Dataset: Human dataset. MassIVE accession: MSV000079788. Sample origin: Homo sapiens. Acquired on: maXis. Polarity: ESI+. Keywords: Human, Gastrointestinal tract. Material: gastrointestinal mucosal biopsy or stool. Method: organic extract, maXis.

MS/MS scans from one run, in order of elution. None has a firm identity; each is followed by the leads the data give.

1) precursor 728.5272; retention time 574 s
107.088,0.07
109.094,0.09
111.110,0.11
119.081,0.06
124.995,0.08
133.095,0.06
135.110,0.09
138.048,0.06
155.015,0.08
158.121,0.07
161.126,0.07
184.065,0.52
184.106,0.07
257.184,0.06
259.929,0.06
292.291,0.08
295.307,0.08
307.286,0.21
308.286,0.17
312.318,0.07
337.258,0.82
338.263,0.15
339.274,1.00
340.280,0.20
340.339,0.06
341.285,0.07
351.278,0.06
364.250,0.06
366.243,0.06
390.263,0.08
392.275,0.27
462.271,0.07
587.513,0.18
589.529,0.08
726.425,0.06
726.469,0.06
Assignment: Likely the lipid HexCer 32:0;O4 (C38H75NO10, [M+Na]+). This ion alone may not settle the call. Estimated probability 0.86.
Annotated peaks: m/z 337.258 C17H37O6+; m/z 390.263 C23H36NO4+

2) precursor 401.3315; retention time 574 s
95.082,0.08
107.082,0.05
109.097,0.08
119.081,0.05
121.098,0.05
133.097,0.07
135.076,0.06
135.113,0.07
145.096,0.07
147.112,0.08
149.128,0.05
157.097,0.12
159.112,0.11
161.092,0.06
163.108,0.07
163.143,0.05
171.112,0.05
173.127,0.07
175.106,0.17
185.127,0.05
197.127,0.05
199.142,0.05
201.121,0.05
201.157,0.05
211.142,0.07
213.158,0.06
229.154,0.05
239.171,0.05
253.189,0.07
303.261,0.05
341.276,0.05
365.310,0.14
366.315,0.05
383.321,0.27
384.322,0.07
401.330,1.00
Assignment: Precursor loses H2O to 383.321, 2 H2O to 365.310. Formula: undetermined. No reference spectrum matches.

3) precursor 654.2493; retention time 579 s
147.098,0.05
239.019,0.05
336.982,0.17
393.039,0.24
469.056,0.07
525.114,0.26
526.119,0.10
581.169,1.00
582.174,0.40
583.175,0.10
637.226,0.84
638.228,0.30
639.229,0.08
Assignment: Formula candidates: C30H44N3O9S2+, score 0.18. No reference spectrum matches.

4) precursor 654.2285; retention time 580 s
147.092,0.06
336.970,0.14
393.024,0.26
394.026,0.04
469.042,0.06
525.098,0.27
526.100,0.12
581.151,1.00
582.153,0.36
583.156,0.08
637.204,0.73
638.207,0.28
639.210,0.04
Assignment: Formula candidates: C29H37FN3O13+, score 0.35. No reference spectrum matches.

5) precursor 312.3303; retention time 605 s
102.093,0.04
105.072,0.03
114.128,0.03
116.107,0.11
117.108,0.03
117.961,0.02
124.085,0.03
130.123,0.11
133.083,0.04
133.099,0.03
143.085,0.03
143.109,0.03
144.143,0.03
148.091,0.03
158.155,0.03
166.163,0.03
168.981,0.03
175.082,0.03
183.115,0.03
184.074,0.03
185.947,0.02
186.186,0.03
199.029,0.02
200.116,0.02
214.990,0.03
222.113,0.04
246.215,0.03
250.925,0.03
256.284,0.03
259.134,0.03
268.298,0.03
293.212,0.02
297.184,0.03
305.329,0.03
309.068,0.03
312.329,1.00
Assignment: Formula: undetermined. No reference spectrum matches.

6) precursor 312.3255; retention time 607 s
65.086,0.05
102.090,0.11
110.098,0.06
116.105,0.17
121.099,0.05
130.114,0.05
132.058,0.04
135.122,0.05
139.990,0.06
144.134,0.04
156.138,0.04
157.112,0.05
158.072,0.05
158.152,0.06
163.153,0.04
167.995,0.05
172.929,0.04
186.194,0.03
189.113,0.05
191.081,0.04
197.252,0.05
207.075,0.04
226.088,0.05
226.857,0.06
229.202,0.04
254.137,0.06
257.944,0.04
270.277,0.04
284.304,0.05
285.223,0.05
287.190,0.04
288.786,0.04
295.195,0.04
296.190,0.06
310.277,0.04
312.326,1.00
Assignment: Best ion formula, uncertain: C20H42NO+.

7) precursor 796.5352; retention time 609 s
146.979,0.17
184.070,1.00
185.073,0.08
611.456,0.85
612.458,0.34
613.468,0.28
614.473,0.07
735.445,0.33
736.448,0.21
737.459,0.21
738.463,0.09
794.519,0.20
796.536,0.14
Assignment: Best ion formula, uncertain: C42H80NNaO9P+. Estimated probability 0.64.

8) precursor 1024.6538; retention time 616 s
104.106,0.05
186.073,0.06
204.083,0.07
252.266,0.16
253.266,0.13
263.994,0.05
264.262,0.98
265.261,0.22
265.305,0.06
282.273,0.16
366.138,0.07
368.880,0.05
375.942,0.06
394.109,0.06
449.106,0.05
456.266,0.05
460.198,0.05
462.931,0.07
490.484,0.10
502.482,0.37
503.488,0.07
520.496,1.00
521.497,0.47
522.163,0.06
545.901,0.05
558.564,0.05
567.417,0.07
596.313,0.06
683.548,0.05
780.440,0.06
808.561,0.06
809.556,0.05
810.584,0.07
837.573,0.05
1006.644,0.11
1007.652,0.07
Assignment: Precursor loses H2O to 1006.644. By mass alone: 104.106 C5H14NO+. Formula: undetermined. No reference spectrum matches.

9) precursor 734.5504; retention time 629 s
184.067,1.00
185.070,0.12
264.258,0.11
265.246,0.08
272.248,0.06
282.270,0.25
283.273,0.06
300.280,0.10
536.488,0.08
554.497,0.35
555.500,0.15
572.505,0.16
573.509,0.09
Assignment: Best ion formula, uncertain: C43H77NO6P+. This scan alone may not settle the call. Much of the strong signal is not assigned to this ion.

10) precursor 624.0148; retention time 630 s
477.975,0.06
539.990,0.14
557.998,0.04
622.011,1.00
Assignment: Likely inorganic or metal-containing ion. Estimated probability 0.80.

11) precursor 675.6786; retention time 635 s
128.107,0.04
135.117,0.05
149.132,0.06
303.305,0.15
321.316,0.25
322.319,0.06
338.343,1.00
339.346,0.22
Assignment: The ion is C44H87N2O2+.

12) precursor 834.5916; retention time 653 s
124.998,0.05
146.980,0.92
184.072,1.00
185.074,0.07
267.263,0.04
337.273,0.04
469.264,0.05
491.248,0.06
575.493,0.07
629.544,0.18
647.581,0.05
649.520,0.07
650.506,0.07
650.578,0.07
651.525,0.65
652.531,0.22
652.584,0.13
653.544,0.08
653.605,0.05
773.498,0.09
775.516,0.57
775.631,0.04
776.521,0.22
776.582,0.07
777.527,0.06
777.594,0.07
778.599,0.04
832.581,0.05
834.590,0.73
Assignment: A weak lead: PC 40:6, C48H84NO8P, [M+H]+. This scan alone may not settle the call. Estimated probability 0.52.
Annotated peaks: m/z 124.998 C2H6O4P+; m/z 184.072 C5H15NO4P+; m/z 337.273 C21H37O3+; m/z 629.544 C41H73O4+; m/z 649.520 C43H69O4+ loss of C5H16NO4P; m/z 652.584 C40H78NO5+ loss of C8H7O3P; m/z 653.605 C41H81O5+ loss of C7H4NO3P; m/z 775.516 C45H76O8P+ loss of C3H9N; m/z 834.590 C48H85NO8P+ (precursor)

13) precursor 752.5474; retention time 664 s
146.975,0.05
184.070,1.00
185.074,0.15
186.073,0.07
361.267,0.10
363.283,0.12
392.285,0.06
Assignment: Best ion formula, uncertain: C41H80NNaO7P+. This ion alone may not settle the call. Estimated probability 0.52.
Annotated peaks: m/z 361.267 C21H38NaO3+; m/z 363.283 C21H40NaO3+

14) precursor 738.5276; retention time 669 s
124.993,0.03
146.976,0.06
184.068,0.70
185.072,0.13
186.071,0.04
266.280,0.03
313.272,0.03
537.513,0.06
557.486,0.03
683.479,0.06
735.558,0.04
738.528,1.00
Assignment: Best ion formula, uncertain: C40H77KNO8+. This ion alone may not settle the call.

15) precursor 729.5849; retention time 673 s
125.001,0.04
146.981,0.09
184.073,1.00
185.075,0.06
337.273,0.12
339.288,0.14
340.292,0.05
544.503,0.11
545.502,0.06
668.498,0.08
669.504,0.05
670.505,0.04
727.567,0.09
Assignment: Likely the lipid SM 36:2;O2 (C41H81N2O6P, [M+H]+). Estimated probability 0.76.
Annotated peaks: m/z 184.073 C5H15NO4P+; m/z 544.503 C36H66NO2+ loss of C5H16NO4P

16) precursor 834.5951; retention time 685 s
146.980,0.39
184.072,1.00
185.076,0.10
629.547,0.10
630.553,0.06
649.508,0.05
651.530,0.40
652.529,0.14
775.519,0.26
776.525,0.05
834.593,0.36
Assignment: A weak lead: PC 40:6, C48H84NO8P, [M+H]+. This scan alone may not settle the call. Estimated probability 0.69.
Annotated peaks: m/z 184.072 C5H15NO4P+; m/z 629.547 C41H73O4+; m/z 649.508 C36H74O7P+ loss of C12H11NO; m/z 775.519 C45H76O8P+ loss of C3H9N; m/z 834.593 C48H85NO8P+ (precursor)
